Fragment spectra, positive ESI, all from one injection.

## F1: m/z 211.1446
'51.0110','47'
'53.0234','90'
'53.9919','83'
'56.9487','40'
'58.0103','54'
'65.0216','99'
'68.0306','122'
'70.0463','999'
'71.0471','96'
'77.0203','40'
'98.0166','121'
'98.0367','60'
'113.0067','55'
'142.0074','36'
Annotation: Ion formula probably C11H19N2O2+. Some main peaks are unassigned, so the spectrum may be mixed. Eluted at 1.2 min.

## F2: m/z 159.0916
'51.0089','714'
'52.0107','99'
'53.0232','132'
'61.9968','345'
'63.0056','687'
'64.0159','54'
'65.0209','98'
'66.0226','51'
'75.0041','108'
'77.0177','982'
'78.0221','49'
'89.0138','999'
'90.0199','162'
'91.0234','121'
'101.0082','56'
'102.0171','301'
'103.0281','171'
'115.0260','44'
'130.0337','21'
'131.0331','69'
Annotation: Composition C10H11N2+; not identified further. A better scan would help confirm this. Some main peaks are unassigned, so the spectrum may be mixed. Eluted at 1.2 min.

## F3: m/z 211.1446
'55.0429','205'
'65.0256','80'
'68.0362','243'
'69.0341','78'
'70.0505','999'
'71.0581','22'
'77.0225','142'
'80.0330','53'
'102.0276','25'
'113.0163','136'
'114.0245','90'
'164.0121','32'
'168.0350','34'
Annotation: Ion formula probably C11H19N2O2+. A better scan would help confirm this. Some main peaks are unassigned, so the spectrum may be mixed. Eluted at 1.2 min.

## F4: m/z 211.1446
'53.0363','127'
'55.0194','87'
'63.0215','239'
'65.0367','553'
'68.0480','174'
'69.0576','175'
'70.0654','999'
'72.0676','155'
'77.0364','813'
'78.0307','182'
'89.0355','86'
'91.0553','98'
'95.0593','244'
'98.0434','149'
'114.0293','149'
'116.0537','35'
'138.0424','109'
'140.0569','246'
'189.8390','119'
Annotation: Ion C11H19N2O2+, likely [M+H]+ of C11H18N2O2; structure open. A better scan would help confirm this. Estimated probability 0.79. Eluted at 1.2 min.
Chance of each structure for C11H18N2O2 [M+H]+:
Cyclo(proline-leucine), CC(C)CC1NC(=O)C2CCCN2C1=O: 39%
none of these: 61%
Annotated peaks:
m/z 95.0593 C5H7N2+ (loss of C6H12O2)
m/z 91.0553 C7H7+ (loss of C4H12N2O2)
m/z 89.0355 C2H5N2O2+ (loss of C9H14)
m/z 70.0654 C4H8N+ (loss of C7H11NO2)
m/z 68.0480 C4H6N+ (loss of C7H13NO2)
m/z 65.0367 C5H5+ (loss of C6H14N2O2)
m/z 63.0215 C5H3+ (loss of C6H16N2O2)

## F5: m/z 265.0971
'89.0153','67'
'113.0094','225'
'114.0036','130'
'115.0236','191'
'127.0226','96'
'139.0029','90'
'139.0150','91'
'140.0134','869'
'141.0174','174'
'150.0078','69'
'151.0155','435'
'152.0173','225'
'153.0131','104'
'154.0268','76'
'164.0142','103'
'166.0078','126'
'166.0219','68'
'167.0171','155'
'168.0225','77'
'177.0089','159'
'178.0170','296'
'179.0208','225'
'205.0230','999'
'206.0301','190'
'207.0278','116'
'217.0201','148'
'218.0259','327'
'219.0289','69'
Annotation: Composition C16H13N2O2+; not identified further. A better scan would help confirm this. Some main peaks are unassigned, so the spectrum may be mixed. Eluted at 1.3 min.

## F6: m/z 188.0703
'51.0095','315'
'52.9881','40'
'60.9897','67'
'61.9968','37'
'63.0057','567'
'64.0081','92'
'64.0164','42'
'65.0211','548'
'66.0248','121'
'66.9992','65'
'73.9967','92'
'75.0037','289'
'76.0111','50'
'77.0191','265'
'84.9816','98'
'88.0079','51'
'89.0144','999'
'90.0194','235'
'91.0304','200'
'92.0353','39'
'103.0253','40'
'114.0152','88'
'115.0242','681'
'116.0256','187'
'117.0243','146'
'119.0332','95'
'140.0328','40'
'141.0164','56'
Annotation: Composition C11H10NO2+; not identified further. A better scan would help confirm this. Some main peaks are unassigned, so the spectrum may be mixed. Eluted at 1.3 min.

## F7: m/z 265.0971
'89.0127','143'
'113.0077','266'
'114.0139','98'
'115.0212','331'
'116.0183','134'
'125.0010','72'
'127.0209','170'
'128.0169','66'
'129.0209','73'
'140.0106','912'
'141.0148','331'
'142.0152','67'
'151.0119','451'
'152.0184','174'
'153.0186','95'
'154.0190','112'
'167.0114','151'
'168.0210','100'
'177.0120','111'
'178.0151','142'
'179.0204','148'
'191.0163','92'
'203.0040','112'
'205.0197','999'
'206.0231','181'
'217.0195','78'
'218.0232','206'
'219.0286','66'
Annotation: Ion formula probably C16H13N2O2+. A better scan would help confirm this. Some main peaks are unassigned, so the spectrum may be mixed. Eluted at 1.3 min.

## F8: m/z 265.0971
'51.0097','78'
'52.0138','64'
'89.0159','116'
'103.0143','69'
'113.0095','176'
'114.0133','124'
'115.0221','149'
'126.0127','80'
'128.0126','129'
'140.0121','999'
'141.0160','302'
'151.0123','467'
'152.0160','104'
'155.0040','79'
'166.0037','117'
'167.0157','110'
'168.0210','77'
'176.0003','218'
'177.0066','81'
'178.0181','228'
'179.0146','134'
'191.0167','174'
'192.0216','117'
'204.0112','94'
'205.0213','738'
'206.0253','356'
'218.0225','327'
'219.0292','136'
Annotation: Ion formula probably C16H13N2O2+. A better scan would help confirm this. Some main peaks are unassigned, so the spectrum may be mixed. Eluted at 1.3 min.

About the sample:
Organism or sample type: Antarctic bacteria
Instrument: Agilent QTOF
Preparation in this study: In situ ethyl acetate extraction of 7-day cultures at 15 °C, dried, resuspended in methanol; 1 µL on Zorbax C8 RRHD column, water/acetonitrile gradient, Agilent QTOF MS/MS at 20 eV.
Sample: medium: YES; treatment: lipopolysaccharide (LPS)
Title: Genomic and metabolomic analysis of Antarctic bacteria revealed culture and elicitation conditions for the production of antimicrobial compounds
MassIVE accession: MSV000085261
